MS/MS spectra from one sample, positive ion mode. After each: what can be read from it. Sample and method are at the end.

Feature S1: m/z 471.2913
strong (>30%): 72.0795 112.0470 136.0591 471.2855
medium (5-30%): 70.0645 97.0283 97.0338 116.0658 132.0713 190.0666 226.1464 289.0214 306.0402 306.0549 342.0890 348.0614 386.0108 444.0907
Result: Fragments with one fitting formula: 72.0795 C4H10N+, 70.0645 C4H8N+. The spectrum may be mixed. Observed at 462 s.

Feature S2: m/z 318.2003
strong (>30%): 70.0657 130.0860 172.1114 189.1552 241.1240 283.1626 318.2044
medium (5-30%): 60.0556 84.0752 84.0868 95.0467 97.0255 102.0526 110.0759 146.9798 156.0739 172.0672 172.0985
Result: Losses from the precursor: H2O + NH3 to 283.1626. Fragments with one fitting formula: 70.0657 C4H8N+. Often a marker: 70.0657 (proline immonium); isomers are possible. The spectrum may be mixed. Observed at 463 s.

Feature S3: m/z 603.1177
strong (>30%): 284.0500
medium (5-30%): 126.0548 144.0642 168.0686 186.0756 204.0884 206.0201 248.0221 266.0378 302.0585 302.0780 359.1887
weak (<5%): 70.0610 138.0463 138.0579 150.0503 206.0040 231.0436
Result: Composition C16H33N2O18P2+; not identified further. This ion alone may not settle the call. The spectrum may be mixed. Observed at 463 s.

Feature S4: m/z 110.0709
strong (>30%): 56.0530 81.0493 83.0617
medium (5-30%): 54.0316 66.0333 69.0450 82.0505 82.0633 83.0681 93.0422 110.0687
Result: Likely formula C5H7N3 ([M+H]+, ion C5H8N3+). Some main peaks are unassigned, so the spectrum may be mixed. Observed at 468 s.

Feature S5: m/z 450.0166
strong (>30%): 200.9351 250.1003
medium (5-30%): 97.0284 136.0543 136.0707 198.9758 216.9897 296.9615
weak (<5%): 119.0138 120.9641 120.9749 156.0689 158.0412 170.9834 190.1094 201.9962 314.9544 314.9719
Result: Likely Adenosine 5'-diphosphate, Nc1ncnc2c1ncn2C1OC(COP(=O)(O)OP(=O)(O)O)C(O)C1O or a close isomer (C10H15N5O10P2, [M+Na]+). This scan alone may not settle the call. (p = 0.85). Observed at 468 s.
Fragment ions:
  97.0284 C5H5O2+
  136.0707 C3H10N3O3+
  190.1094 C9H12N5+
Structure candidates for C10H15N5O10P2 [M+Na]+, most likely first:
  Adenosine 5'-diphosphate, Nc1ncnc2c1ncn2C1OC(COP(=O)(O)OP(=O)(O)O)C(O)C1O, p=0.41
  something else, p=0.59

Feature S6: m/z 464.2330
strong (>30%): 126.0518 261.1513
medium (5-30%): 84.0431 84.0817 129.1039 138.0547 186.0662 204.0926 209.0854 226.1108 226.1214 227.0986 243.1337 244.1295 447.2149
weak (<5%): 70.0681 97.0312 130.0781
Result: Losses from the precursor: C8H13NO5 to 261.1513. Fragments with one fitting formula: 84.0817 C5H10N+. Observed at 468 s.

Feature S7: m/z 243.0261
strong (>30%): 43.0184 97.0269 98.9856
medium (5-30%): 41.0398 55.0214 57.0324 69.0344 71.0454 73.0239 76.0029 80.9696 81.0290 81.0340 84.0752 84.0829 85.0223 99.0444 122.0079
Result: Composition C6H12O8P+; not identified further. (p = 1.00). Observed at 468 s.
Fragment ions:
  41.0398 C3H5+
  43.0184 C2H3O+
  57.0324 C3H5O+
  69.0344 C4H5O+
  81.0340 C5H5O+
  97.0269 C5H5O2+
  99.0444 C5H7O2+
Structure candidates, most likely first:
  fructose 1-phosphate, O=C(COP(=O)(O)O)C(O)C(O)C(O)CO as [M+H-H2O]+, p=0.15
  O=C1COP(=O)(O)OCC(O)C(O)C1O as [M+H]+, p=0.09
  something else, p=0.76

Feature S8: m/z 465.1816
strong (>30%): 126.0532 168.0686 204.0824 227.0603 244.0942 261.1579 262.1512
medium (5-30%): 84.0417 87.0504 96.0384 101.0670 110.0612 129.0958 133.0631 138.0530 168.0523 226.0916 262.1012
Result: Best ion formula, uncertain: C17H29N4O11+. This scan alone may not settle the call. (p = 0.74). Observed at 469 s.
Fragment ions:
  110.0612 C6H8NO+
  226.0916 C7H16NO7+
  261.1579 C15H21N2O2+
  262.1012 C9H16N3O6+

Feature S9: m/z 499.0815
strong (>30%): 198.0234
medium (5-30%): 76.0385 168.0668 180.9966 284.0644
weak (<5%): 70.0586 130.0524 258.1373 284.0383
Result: Tentative formulas, best first: C19H19N2O14+ (93% of fragment height). Fragments with one fitting formula: 76.0385 C2H6NO2+. Observed at 469 s.

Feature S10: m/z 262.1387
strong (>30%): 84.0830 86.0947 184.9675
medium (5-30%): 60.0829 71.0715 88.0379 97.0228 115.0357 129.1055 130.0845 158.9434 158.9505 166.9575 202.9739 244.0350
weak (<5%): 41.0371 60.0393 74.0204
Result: Best ion formula, uncertain: C10H20N3O5+. This spectrum alone may not be enough to confirm it. Some main peaks are unassigned, so the spectrum may be mixed. The spectrum may be mixed. Observed at 471 s.

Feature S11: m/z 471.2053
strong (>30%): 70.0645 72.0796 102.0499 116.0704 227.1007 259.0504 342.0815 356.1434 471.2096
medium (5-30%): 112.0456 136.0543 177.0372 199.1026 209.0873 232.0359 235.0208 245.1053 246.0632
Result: Fragments with one fitting formula: 116.0704 C5H10NO2+, 72.0796 C4H10N+, 70.0645 C4H8N+. Often a marker: 70.0645 (proline immonium); isomers are possible. The spectrum may be mixed. Observed at 471 s.

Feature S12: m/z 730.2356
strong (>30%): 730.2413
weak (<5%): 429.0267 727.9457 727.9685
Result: Best ion formula, uncertain: C26H45NNaO21+. This scan alone may not settle the call. Observed at 472 s.

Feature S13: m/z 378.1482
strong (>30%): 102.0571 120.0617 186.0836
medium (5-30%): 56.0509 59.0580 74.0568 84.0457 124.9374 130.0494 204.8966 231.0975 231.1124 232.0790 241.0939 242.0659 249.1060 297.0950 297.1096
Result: Best ion formula, uncertain: C14H24N3O9+. Observed at 473 s.

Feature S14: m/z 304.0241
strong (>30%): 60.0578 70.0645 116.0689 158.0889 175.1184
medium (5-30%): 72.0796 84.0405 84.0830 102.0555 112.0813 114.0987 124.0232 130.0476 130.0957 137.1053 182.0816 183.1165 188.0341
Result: Fragments with one fitting formula: 102.0555 C4H8NO2+, 72.0796 C4H10N+, 70.0645 C4H8N+. Often a marker: 70.0645 (proline immonium); isomers are possible. The spectrum may be mixed. Observed at 475 s.

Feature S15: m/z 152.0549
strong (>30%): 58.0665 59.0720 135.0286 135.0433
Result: Best ion formula, uncertain: C4H10NO5+. (p = 0.52). Observed at 476 s.
Fragment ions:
  135.0286 C4H7O5+ (loss of NH3)
Structure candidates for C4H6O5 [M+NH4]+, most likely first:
  Dimethyl dicarbonate, COC(=O)OC(=O)OC, p=0.26
  something else, p=0.74

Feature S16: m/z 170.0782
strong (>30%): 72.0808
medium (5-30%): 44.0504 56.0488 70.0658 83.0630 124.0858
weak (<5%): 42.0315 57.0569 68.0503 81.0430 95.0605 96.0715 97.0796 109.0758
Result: Fragments with one fitting formula: 72.0808 C4H10N+, 70.0658 C4H8N+, 56.0488 C3H6N+, 44.0504 C2H6N+. Observed at 476 s.

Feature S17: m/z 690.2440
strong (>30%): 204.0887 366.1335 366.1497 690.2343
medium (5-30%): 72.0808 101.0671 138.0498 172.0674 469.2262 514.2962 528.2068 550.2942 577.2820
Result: Best ion formula, uncertain: C26H44NO20+. This scan alone may not settle the call. The spectrum may be mixed. Observed at 477 s.

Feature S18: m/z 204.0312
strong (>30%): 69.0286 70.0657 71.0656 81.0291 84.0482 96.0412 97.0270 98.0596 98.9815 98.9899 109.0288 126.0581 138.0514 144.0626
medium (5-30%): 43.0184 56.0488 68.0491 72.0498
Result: Fragments with one fitting formula: 70.0657 C4H8N+, 56.0488 C3H6N+, 43.0184 C2H3O+. Often a marker: 70.0657 (proline immonium); isomers are possible. The spectrum may be mixed. Observed at 478 s.

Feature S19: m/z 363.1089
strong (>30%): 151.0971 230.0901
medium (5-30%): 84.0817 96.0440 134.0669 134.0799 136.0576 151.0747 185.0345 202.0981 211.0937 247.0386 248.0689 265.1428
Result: Tentative formulas, best first: C19H15N4O4+ (94% of fragment height). Fragments with one fitting formula: 134.0799 C5H12NO3+, 84.0817 C5H10N+. Often a marker: 84.0817 (lysine or pipecolate immonium); isomers are possible. Observed at 479 s.

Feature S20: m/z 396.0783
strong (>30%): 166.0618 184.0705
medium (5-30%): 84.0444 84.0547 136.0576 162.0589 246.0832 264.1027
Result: Fragments with one fitting formula: 84.0444 C4H6NO+. Often a marker: 84.0444 (glutamate or glutamine fragment); isomers are possible. The spectrum may be mixed. Observed at 479 s.

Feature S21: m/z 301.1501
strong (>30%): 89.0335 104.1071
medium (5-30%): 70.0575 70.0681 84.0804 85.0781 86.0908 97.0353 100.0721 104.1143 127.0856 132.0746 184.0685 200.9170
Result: Likely formula C12H20N4O5 ([M+H]+, ion C12H21N4O5+). This spectrum alone may not be enough to confirm it. (p = 0.70). Observed at 480 s.
Fragment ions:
  84.0804 C5H10N+
  89.0335 C2H5N2O2+
  104.1071 C5H14NO+
  127.0856 C6H11N2O+
Structure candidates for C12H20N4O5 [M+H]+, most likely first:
  CC(NC(=O)C1CCCN1C(=O)CN)C(=O)NCC(=O)O (in silico), p=0.10
  something else, p=0.90

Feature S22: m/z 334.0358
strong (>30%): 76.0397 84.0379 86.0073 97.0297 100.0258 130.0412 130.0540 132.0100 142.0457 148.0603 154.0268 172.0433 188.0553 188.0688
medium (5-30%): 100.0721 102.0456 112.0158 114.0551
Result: Fragments with one fitting formula: 114.0551 C5H8NO2+, 76.0397 C2H6NO2+. The spectrum may be mixed. Observed at 480 s.

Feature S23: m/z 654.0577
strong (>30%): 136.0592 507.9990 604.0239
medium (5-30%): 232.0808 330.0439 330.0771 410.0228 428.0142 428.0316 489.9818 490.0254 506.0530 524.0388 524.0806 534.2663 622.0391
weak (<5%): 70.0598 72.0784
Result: Likely formula C16H26N5O17P3 ([M+H]+, ion C16H27N5O17P3+). Likely class: Purine nucleotides. (p = 0.84). Observed at 480 s.
Fragment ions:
  136.0592 C4H10NO4+
  524.0806 C12H24N5O14P2+
  604.0239 C15H21N5O15P3+ (loss of CH6O2)
Structure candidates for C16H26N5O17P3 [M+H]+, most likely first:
  COC1OC(COP(=O)(O)OP(=O)(O)OCC2OC(n3cnc4c(N)ncnc43)C(OP(=O)(O)O)C2O)C(O)C1O (in silico), p=0.09
  CC1OC(OP(=O)(O)OP(=O)(O)OCC2OC(n3cnc4c(N)ncnc43)C(O)C2OP(=O)(O)O)C(O)C(O)C1O (in silico), p=0.05
  CC1OC(OP(=O)(O)OP(=O)(O)OCC2OC(n3cnc4c(N)ncnc43)C(OP(=O)(O)O)C2O)C(O)C(O)C1O (in silico), p=0.05
  something else, p=0.81

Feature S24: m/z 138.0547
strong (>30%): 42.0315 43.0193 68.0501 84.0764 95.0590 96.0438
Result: Best ion formula, uncertain: C7H8NO2+. May be an in-source fragment. Observed at 482 s.

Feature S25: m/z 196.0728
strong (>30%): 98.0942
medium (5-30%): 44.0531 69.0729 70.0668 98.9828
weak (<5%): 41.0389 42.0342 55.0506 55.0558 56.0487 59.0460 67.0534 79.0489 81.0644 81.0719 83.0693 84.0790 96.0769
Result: Best ion formula, uncertain: C6H15NO4P+. This spectrum alone may not be enough to confirm it. Observed at 482 s.

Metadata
Organism or sample type: Homo sapiens
Acquired on: ABI Sciex 6600 TripleTOF
Genotype: wild type
Material: Cultured cells
Strain: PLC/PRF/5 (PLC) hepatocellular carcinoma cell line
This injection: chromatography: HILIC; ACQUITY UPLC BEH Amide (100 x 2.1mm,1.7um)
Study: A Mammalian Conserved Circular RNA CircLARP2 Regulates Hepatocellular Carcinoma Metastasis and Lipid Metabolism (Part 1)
